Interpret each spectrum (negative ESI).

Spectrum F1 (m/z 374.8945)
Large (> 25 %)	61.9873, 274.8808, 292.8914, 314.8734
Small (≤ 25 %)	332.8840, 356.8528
Reads as inorganic or metal-containing ion. (p = 0.80). Observed at 15.7 min. CE 30.

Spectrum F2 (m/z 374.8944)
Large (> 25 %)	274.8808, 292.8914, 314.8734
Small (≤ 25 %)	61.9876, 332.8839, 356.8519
Reads as inorganic or metal-containing ion. (p = 0.80). Observed at 16.4 min. CE 30.

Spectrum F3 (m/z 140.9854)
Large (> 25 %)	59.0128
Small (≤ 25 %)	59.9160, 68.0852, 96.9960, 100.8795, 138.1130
Unassigned. The spectrum may be mixed. Observed at 19.5 min. CE 30.

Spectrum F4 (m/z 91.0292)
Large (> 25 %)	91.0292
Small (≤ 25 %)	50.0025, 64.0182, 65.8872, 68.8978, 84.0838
Precursor loses HCN to 64.0182. Observed at 21.8 min. CE 30.

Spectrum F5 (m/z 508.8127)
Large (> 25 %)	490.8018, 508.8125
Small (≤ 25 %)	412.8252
Reads as inorganic or metal-containing ion. (p = 0.65). Observed at 22.1 min. CE 30.

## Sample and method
Organism or sample type: Mus musculus
Mass spectrometer: Thermo Q Exactive HF-X Orbitrap
Study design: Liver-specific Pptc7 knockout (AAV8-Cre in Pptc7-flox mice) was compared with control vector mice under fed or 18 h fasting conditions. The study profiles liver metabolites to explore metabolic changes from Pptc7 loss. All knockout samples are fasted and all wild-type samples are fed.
Preparation in this study: Liver cryo-homogenized, 30 mg extracted with acetonitrile/methanol/water (4/4/2), dried; HILIC (ZIC-HILIC) LC-MS on Q Exactive HF-X, positive and negative modes.
Extract: acetonitrile/methanol/water 4/4/2
Method: HILIC negative mode
Treatment: fasting 18 h
Genotype: hepatic Pptc7 knockout
Material: Liver
Data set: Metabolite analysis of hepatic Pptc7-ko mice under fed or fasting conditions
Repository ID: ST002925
